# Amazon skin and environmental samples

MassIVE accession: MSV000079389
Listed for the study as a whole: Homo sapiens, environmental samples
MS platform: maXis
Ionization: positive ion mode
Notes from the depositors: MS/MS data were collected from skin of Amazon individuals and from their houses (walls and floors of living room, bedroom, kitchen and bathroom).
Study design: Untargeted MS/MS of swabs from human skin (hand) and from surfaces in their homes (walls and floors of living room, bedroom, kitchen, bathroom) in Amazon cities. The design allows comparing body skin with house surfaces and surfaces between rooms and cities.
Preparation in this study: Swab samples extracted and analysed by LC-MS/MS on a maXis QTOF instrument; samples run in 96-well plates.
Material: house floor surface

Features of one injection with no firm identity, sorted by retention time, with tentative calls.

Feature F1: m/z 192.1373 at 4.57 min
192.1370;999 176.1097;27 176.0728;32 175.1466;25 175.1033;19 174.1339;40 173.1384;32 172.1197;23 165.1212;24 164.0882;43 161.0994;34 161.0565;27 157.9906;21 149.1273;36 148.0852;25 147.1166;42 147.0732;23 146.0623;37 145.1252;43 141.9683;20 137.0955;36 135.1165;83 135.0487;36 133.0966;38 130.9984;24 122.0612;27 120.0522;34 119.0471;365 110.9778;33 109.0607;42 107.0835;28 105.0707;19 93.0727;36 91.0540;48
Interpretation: Composition C12H18NO+; not identified further. This scan alone may not settle the call.

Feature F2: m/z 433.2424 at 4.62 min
431.2644;48 431.2519;45 431.2154;62 417.2539;77 416.2361;193 415.2324;743[C21H35O8+] 413.2089;69 398.2267;78 397.2199;261[C21H33O7+] 386.1359;49 331.2035;38 291.1660;65 284.1573;45 277.1399;38 263.1651;47 246.1386;184 245.1371;999[C12H21O5+] 239.1287;37 228.1308;103 227.1275;567[C12H19O4+] 218.1781;42 209.0748;40 189.1091;189 177.0872;44 175.1094;41 171.0998;313 153.0901;51[C9H13O2+] 133.0979;42 126.0949;56 125.0953;246[C8H13O+] 101.1004;40 98.9787;35 97.1000;54 97.0635;49 95.0817;47 83.0830;41
Interpretation: Tentative composition C21H37O9+.

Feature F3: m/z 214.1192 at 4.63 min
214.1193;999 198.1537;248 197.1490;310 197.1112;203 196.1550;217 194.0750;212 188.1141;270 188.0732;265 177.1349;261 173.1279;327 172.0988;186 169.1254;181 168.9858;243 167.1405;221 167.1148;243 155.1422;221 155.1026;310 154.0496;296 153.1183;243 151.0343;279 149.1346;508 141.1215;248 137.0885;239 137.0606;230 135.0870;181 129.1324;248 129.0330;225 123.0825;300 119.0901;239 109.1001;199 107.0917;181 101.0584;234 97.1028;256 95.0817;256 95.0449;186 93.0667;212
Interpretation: Tentative composition C12H17NNaO+. This ion alone may not settle the call. Much of the strong signal is not assigned to this ion.

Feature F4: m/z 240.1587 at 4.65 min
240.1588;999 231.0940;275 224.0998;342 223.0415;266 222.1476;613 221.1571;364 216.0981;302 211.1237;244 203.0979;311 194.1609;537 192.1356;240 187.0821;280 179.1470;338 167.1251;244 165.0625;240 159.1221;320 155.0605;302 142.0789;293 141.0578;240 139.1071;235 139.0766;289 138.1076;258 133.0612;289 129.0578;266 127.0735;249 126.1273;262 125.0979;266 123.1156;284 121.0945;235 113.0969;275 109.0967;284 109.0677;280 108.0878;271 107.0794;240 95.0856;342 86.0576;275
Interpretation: Tentative composition C13H22NO3+. This scan alone may not settle the call. Much of the strong signal is not assigned to this ion.

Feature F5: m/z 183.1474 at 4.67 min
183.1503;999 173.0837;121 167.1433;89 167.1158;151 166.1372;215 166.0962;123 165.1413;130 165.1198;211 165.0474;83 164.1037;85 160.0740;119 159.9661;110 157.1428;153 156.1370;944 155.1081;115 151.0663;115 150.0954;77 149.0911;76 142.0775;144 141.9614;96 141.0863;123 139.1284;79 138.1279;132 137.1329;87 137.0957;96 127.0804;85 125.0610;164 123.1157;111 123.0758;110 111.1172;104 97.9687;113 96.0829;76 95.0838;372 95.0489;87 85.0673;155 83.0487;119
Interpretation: Mass differences fit HCN to 156.1370.

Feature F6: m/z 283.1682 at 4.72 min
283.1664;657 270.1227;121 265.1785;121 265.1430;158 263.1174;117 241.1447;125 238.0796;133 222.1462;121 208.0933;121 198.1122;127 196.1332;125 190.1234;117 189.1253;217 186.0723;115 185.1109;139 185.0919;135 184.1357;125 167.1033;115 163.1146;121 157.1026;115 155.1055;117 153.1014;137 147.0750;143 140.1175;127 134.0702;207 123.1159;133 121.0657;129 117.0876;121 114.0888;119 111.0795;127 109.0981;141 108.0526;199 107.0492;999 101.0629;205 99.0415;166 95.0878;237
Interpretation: Low-mass fragments fit 140.1175 C7H14N3+, 121.0657 C8H9O+.

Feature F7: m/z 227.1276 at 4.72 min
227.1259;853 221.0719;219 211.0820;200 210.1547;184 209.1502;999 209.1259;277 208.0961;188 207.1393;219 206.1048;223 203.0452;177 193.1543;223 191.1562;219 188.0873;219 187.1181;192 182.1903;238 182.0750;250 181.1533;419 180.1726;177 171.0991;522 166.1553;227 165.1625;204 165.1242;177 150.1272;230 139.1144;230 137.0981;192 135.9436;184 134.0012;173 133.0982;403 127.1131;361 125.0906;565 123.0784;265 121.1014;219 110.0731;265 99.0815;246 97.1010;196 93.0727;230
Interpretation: Low-mass fragments fit 150.1272 C10H16N+, 121.1014 C9H13+, 99.0815 C6H11O+, 97.1010 C7H13+.

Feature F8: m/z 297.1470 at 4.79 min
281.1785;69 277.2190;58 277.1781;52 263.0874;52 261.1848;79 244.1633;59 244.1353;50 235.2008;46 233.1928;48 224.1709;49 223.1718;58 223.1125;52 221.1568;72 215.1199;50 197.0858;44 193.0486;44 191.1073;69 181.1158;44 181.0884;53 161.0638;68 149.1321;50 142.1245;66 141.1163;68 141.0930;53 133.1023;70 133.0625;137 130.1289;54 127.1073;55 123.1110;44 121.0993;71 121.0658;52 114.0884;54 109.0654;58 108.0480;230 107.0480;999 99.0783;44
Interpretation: Composition C19H21O3+; not identified further. This scan alone may not settle the call.

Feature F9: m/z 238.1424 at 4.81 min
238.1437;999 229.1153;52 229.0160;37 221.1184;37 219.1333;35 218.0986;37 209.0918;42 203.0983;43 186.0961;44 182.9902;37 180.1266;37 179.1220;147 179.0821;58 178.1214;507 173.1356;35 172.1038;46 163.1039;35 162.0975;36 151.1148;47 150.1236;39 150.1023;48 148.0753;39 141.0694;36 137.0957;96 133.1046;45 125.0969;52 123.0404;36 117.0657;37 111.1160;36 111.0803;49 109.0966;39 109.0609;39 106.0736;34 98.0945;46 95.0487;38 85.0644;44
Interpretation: Tentative composition C13H20NO3+. This scan alone may not settle the call.

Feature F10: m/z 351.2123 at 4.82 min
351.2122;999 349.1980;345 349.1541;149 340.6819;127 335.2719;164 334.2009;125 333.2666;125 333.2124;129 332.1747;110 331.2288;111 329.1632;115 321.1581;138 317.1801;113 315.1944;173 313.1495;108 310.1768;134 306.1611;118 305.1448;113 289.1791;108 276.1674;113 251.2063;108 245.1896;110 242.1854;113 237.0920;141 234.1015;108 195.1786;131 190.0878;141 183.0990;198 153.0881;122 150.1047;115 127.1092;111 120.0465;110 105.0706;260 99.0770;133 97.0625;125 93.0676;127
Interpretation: Tentative composition C18H32NaO5+. This ion alone may not settle the call.

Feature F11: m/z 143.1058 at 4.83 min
143.1066;999[C8H15O2+ (precursor)] 141.0484;29 138.0237;38 137.0909;17 125.9823;34 125.9443;32 125.0953;159[C8H13O+] 107.0848;35[C8H11+] 101.0565;31 97.1013;108[C7H13+] 87.0435;49[C4H7O2+] 84.9619;25 84.0900;37 83.0845;47[C6H11+] 81.0676;48
Interpretation: C8H15O2+; most likely C8H14O2 as [M+H]+. No structure assigned. This scan alone may not settle the call. Confidence 0.82.
Candidates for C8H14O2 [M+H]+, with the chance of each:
CCCC1CCCC(=O)O1: 0.14
gamma-Octanolactone, CCCCC1CCC(=O)O1: 0.06
something else: 0.80

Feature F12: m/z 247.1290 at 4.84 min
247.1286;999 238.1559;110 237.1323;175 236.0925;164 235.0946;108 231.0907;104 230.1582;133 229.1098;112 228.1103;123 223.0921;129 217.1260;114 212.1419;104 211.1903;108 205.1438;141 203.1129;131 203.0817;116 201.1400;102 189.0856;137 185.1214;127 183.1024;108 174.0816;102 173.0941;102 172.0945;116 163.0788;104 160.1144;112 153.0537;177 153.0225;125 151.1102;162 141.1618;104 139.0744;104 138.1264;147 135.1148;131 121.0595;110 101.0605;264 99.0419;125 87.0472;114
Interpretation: Tentative composition C13H20NaO3+. This ion alone may not settle the call. Much of the strong signal is not assigned to this ion.

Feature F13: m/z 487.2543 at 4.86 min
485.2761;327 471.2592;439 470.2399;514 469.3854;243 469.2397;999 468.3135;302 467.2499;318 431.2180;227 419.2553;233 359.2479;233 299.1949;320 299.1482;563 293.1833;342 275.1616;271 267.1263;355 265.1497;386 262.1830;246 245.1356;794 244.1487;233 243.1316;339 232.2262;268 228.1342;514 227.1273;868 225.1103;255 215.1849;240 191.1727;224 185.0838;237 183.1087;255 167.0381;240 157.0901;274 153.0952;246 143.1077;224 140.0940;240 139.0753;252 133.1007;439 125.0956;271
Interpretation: Low-mass fragments fit 143.1077 C8H15O2+, 133.1007 C10H13+. Candidate ion formulas, none certain: C26H33F2N4O3+, score 0.11.

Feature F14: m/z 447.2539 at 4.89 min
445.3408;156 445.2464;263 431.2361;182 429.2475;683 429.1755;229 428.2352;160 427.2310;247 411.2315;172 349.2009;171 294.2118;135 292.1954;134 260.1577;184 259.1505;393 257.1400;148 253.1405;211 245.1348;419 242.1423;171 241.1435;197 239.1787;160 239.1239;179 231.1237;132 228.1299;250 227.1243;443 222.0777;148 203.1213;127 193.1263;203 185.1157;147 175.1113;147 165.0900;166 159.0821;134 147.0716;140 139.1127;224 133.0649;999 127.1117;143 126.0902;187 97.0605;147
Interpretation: Mass differences fit 2 H2O to 411.2315. Low-mass fragments fit 139.1127 C9H15O+.

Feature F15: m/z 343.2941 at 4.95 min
343.2946;167[C19H39N2O3+ (precursor)] 325.2344;20 325.2014;25 307.2329;27 267.1991;20 263.1998;22 242.2399;44 241.2348;234 240.2322;999[C15H30NO+] 149.0956;27 137.0983;32 95.0886;26
Interpretation: Composition C19H39N2O3+; not identified further. Class: Carboxylic acids and derivatives. This scan alone may not settle the call. Confidence 0.98.

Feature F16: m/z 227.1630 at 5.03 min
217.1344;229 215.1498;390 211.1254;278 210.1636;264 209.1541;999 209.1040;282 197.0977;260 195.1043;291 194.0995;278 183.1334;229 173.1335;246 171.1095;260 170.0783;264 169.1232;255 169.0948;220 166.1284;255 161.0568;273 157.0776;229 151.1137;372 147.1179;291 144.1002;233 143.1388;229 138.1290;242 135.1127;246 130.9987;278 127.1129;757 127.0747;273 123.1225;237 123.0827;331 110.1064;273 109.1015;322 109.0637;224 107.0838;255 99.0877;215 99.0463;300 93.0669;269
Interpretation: Composition C13H23O3+; not identified further. This scan alone may not settle the call. Much of the strong signal is not assigned to this ion.
